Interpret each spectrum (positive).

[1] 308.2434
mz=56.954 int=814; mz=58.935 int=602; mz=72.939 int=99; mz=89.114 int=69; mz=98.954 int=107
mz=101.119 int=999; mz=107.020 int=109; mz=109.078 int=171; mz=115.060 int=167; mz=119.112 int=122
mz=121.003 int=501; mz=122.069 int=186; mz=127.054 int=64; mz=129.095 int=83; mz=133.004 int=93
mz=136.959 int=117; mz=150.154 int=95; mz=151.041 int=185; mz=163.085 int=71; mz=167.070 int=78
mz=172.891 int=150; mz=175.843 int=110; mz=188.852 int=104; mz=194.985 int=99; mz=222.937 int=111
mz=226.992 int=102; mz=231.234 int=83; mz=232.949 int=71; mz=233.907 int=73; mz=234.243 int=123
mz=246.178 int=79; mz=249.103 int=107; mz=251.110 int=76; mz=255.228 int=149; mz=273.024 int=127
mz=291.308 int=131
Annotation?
Neutral losses: C2H2O3 to 234.243. Formula: undetermined. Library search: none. RT 15 s.

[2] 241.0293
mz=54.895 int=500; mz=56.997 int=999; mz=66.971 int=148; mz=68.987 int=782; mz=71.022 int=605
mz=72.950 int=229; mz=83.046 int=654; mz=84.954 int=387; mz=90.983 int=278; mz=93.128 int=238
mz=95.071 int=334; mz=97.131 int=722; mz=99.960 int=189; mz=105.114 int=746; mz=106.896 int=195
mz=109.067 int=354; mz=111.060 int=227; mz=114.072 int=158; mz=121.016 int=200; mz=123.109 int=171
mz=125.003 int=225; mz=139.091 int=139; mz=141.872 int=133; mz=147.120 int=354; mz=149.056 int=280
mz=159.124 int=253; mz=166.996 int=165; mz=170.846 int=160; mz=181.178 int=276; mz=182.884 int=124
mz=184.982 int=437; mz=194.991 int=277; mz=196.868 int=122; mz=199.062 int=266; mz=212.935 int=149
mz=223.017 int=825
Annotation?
Neutral losses: H2O to 223.017. Formula: undetermined. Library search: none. RT 15 s.

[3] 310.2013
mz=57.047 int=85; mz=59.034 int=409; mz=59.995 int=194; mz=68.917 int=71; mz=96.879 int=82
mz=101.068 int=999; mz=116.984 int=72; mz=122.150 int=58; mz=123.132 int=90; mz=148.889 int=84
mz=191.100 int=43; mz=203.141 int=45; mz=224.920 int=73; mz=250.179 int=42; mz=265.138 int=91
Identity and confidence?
Best ion formula, uncertain: C17H28NO4+. RT 16 s.

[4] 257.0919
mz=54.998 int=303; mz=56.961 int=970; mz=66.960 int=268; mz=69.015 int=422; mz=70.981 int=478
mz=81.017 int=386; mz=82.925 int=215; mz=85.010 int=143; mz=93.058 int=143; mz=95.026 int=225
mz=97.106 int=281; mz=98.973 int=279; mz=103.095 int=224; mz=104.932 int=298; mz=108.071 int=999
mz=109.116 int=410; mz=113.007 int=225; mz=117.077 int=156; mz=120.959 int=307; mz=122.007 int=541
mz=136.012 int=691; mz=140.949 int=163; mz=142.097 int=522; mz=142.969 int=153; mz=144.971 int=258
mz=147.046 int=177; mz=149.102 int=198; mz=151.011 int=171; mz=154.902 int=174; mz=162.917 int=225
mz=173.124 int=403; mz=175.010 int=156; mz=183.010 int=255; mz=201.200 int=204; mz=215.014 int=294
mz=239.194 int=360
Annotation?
Formula: undetermined. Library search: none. RT 16 s.

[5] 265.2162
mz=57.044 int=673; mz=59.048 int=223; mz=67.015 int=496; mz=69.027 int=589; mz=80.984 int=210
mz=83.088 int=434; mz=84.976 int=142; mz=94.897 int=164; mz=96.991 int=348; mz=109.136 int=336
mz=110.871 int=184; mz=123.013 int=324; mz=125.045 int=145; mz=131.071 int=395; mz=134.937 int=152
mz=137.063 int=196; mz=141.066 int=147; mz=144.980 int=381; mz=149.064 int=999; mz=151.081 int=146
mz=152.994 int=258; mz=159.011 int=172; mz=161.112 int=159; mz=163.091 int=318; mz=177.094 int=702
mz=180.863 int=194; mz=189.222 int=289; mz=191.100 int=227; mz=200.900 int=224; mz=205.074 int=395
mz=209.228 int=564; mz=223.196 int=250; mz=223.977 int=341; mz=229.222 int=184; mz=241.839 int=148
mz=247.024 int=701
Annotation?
Formula: undetermined. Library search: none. RT 15 s.

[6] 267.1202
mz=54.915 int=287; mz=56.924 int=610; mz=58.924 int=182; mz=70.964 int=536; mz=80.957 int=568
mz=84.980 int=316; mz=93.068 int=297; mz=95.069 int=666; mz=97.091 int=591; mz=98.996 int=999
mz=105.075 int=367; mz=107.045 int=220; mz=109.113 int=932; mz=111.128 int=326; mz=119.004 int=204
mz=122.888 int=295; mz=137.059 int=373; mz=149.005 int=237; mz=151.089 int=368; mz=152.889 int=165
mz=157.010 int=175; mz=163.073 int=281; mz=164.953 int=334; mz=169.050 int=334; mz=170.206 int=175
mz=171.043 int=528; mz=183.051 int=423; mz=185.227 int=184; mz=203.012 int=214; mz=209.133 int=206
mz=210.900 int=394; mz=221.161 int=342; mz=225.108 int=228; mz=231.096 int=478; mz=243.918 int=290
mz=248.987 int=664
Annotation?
Neutral losses: C2H2O to 225.108. Formula: undetermined. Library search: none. RT 16 s.

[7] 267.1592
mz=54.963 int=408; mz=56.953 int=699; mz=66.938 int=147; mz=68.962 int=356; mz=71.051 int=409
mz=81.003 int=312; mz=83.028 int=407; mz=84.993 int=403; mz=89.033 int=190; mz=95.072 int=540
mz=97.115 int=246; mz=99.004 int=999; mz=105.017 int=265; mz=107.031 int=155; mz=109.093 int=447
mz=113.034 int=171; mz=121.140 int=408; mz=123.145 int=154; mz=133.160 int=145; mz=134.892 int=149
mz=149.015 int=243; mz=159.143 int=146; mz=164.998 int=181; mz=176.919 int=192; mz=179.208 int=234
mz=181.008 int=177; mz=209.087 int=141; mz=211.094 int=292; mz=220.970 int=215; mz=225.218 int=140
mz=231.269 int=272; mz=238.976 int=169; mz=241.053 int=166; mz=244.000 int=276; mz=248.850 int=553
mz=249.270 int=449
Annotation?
Best ion formula, uncertain: C15H23O4+. Much of the strong signal is not assigned to this ion. RT 15 s.

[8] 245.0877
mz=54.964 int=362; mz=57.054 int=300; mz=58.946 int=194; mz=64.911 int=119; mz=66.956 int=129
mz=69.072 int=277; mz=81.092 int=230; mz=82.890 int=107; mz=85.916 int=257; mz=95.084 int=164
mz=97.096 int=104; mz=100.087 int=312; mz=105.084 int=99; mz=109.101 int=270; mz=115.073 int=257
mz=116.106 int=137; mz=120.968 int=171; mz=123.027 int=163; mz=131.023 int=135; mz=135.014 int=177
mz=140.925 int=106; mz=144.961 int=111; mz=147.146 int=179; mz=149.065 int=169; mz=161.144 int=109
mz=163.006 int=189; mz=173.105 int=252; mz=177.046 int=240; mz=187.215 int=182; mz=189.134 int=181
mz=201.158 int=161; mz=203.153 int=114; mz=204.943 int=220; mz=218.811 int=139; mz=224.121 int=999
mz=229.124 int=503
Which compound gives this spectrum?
Formula: undetermined. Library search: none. RT 15 s.

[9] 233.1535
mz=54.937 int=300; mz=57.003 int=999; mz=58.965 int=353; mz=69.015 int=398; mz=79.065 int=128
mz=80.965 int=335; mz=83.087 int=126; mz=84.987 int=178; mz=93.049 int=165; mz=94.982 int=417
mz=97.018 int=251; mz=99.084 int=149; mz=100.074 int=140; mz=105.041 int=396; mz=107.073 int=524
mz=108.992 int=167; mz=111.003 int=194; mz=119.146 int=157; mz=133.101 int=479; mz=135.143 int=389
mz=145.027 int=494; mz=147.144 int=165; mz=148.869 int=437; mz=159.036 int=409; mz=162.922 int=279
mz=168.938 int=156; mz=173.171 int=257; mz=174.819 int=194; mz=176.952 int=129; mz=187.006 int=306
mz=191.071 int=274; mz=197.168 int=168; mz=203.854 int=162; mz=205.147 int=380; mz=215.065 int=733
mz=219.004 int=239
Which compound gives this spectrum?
Best ion formula, uncertain: C15H21O2+. Much of the strong signal is not assigned to this ion. RT 16 s.

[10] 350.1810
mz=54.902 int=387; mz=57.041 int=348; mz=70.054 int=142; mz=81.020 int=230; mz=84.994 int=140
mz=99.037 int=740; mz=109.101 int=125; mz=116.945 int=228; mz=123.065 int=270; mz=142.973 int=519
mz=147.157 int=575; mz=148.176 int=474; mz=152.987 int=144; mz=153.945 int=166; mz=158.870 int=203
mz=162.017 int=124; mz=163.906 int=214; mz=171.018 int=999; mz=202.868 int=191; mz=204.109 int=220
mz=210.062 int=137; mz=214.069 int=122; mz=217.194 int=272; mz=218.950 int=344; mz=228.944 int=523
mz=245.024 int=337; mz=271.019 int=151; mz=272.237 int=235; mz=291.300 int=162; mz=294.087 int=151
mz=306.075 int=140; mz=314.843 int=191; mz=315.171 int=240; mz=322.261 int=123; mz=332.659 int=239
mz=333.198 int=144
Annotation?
Formula: undetermined. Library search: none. RT 16 s.

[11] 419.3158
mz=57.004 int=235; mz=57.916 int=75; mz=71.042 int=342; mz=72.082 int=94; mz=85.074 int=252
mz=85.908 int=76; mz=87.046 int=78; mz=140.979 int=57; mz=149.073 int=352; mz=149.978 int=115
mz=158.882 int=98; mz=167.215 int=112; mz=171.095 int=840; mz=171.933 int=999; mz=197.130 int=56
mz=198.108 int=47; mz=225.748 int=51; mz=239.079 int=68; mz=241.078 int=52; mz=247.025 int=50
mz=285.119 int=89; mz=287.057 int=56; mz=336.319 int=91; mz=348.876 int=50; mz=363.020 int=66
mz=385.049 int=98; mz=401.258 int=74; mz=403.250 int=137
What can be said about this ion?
Best ion formula, uncertain: C26H43O4+. This scan alone may not settle the call. Much of the strong signal is not assigned to this ion. RT 16 s.

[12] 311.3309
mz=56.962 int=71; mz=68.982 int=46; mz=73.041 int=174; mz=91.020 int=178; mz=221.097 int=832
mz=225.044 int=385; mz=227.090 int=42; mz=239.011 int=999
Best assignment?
Likely siloxane background ion. This scan alone may not settle the call. Estimated probability 0.93. RT 16 s.

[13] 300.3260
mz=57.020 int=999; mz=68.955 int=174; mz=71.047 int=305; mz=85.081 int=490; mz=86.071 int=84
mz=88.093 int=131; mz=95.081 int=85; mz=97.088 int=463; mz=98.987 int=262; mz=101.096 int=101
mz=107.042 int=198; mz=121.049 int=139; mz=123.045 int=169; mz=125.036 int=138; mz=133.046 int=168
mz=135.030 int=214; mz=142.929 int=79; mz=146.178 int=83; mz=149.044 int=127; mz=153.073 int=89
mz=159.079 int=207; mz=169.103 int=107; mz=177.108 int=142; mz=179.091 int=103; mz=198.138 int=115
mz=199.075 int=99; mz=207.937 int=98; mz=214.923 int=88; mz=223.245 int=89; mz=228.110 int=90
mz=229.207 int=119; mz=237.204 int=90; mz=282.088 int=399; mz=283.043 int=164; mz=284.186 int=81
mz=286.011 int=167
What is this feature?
Best ion formula, uncertain: C19H42NO+. Much of the strong signal is not assigned to this ion. RT 16 s.

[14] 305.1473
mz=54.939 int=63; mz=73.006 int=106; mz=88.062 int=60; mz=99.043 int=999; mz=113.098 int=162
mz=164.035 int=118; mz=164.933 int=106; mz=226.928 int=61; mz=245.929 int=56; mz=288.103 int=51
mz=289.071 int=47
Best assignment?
Best ion formula, uncertain: C14H22N2NaO4+. Another ion of the same compound would help confirm this. Estimated probability 0.71. RT 15 s.
Fragment ions: m/z 99.043 C5H7O2+

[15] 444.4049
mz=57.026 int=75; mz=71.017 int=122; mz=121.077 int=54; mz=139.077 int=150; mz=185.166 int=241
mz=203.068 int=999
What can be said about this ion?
Best ion formula, uncertain: C26H54NO4+. Much of the strong signal is not assigned to this ion. RT 17 s.

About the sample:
Species: Homo sapiens
Instrument: Orbitrap Eclipse
Preparation in this study: NIST SRM 1950 plasma lipid extract, capillary nanoLC, nanoelectrospray, Orbitrap Eclipse; data-dependent MS/MS acquired in Orbitrap or linear ion trap.
Run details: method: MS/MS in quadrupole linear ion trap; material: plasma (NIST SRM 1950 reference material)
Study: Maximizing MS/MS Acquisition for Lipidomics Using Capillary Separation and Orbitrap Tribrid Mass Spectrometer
Keywords: lipidomics, nanoLC, tribrid instrument
Repository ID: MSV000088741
